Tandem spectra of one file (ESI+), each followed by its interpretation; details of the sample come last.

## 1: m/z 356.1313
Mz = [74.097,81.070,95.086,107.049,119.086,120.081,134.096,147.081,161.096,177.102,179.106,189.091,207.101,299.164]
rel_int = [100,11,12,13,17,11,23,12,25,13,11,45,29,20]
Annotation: Low-mass fragments fit 147.081 C10H11O+, 120.081 C8H10N+, 119.086 C9H11+, 107.049 C7H7O+, 95.086 C7H11+, 81.070 C6H9+, 74.097 C4H12N+. Formula: undetermined. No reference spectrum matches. Retention time: 5.5 min.

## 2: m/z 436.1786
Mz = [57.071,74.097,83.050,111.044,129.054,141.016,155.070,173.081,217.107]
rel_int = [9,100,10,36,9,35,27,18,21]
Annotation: Low-mass fragments fit 111.044 C6H7O2+, 83.050 C5H7O+, 74.097 C4H12N+. Formula: undetermined. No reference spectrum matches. Retention time: 5.5 min.

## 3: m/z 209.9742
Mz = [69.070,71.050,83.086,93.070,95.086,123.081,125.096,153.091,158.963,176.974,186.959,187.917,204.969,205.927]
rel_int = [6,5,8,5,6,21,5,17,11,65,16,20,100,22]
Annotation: Formula: undetermined. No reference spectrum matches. Retention time: 5.5 min.

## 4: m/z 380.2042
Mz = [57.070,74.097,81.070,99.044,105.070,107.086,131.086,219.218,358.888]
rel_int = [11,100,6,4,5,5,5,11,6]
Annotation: Low-mass fragments fit 107.086 C8H11+, 81.070 C6H9+, 74.097 C4H12N+, 57.070 C4H9+. Tentative formulas, best first: C24H30NOS+ (score 0.18, explains 70%); C18H31NNaO6+ (score 0.09, explains 74%). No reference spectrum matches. Retention time: 5.6 min.

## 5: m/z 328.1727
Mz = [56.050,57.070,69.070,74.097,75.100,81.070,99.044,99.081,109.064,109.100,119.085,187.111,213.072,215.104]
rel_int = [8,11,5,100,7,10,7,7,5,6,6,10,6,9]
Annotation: Low-mass fragments fit 99.081 C6H11O+, 99.044 C5H7O2+, 81.070 C6H9+, 74.097 C4H12N+, 69.070 C5H9+, 57.070 C4H9+, 56.050 C3H6N+. Tentative formulas, best first: C20H26NOS+ (score 0.33, explains 53%). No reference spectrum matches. Retention time: 5.6 min.

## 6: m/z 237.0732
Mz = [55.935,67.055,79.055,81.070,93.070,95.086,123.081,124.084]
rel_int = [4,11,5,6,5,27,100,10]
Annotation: Low-mass fragments fit 123.081 C8H11O+, 95.086 C7H11+, 93.070 C7H9+, 81.070 C6H9+, 67.055 C5H7+. Tentative formulas, best first: C10H14NaO5+ (score 0.11, explains 62%). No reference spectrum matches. Retention time: 5.6 min.

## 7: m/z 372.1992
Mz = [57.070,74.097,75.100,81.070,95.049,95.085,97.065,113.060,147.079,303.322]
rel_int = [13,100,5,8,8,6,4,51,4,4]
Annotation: Tentative formulas, best first: C16H31NNaO7+ (score 0.64, explains 73%); C22H30NO2S+ (score 0.35, explains 73%). The first would be C16H31NO7 as [M+Na]+. Under C16H31NNaO7+: peaks explained: 147.079 C8H12NaO+, 113.060 C6H9O2+, 97.065 C6H9O+, 95.085 C7H11+, 95.049 C6H7O+, 81.070 C6H9+, 74.097 C4H12N+, 57.070 C4H9+. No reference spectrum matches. Retention time: 5.6 min.

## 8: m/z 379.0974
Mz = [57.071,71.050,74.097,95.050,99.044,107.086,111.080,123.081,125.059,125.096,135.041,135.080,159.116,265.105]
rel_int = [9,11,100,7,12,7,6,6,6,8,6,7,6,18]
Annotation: Low-mass fragments fit 125.096 C8H13O+, 123.081 C8H11O+, 111.080 C7H11O+, 107.086 C8H11+, 99.044 C5H7O2+, 95.050 C6H7O+, 74.097 C4H12N+, 71.050 C4H7O+, 57.071 C4H9+. Formula: undetermined. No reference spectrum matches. Retention time: 5.6 min.

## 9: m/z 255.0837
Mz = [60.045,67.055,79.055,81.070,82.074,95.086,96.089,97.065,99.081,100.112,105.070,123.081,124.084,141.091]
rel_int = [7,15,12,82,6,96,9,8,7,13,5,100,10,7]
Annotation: Low-mass fragments fit 123.081 C8H11O+, 99.081 C6H11O+, 97.065 C6H9O+, 95.086 C7H11+, 81.070 C6H9+, 79.055 C6H7+, 67.055 C5H7+, 60.045 C2H6NO+. Formula: undetermined. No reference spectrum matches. Retention time: 5.6 min.

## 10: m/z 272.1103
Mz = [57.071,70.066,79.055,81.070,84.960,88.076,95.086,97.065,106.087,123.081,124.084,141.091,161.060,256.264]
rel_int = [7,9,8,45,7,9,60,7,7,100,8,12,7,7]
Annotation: Tentative formulas, best first: C16H18NOS+ (score 0.58, explains 55%); C10H19NNaO6+ (score 0.17, explains 64%). The first would be C16H17NOS as [M+H]+. Under C16H18NOS+: fragments: 123.081 C8H11O+, 97.065 C6H9O+, 95.086 C7H11+, 88.076 C4H10NO+, 81.070 C6H9+, 79.055 C6H7+, 70.066 C4H8N+, 57.071 C4H9+. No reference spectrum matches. Retention time: 5.6 min.

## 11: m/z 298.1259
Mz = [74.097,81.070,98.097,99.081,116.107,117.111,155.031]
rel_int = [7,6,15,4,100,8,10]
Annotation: Tentative formulas, best first: C18H20NOS+ (score 0.57, explains 64%); C12H21NNaO6+ (score 0.08, explains 64%). The first would be C18H19NOS as [M+H]+. Under C18H20NOS+: peaks explained: 116.107 C6H14NO+, 99.081 C6H11O+, 98.097 C6H12N+, 81.070 C6H9+, 74.097 C4H12N+. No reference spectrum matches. Retention time: 5.7 min.

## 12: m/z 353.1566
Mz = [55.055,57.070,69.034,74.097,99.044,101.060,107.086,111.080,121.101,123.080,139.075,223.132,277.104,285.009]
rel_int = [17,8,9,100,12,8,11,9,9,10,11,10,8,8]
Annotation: Tentative composition C16H26NaO7+. This ion alone may not settle the call. Much of the strong signal is not assigned to this ion. Retention time: 5.7 min.

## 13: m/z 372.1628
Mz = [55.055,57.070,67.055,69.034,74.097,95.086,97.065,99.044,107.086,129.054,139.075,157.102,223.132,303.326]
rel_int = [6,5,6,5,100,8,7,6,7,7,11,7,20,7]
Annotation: Low-mass fragments fit 157.102 C12H13+, 107.086 C8H11+, 99.044 C5H7O2+, 97.065 C6H9O+, 95.086 C7H11+, 74.097 C4H12N+, 69.034 C4H5O+, 67.055 C5H7+, 57.070 C4H9+, 55.055 C4H7+. Tentative formulas, best first: C15H27NNaO8+ (score 0.13, explains 68%). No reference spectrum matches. Retention time: 5.7 min.

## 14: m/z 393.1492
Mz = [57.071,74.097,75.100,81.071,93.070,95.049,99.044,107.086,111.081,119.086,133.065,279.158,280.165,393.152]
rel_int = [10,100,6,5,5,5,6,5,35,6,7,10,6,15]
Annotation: Low-mass fragments fit 133.065 C9H9O+, 119.086 C9H11+, 111.081 C7H11O+, 99.044 C5H7O2+, 95.049 C6H7O+, 81.071 C6H9+, 74.097 C4H12N+. Formula: undetermined. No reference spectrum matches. Retention time: 5.7 min.

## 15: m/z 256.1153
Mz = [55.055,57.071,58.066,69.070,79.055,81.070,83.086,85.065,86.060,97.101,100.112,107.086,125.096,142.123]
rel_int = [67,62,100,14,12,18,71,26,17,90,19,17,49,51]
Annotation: Tentative composition C10H19NNaO5+. The call may need more than this one scan. (p = 0.67). Retention time: 5.7 min.
Peak formulas, by exact mass: 55.055 C4H7+; 57.071 C4H9+; 58.066 C3H8N+; 69.070 C5H9+; 79.055 C6H7+; 81.070 C6H9+; 83.086 C6H11+; 85.065 C5H9O+; 86.060 C4H8NO+; 97.101 C7H13+; 100.112 C6H14N+; 107.086 C8H11+; 125.096 C8H13O+; 142.123 C8H16NO+

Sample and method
Source given for the study: environmental samples
Mass spectrometer: Q Exactive HF
Preparation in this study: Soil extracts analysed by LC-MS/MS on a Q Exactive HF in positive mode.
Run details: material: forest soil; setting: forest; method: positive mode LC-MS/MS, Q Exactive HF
Dataset: Tuebingen Forest Soil Meta-Metabolome
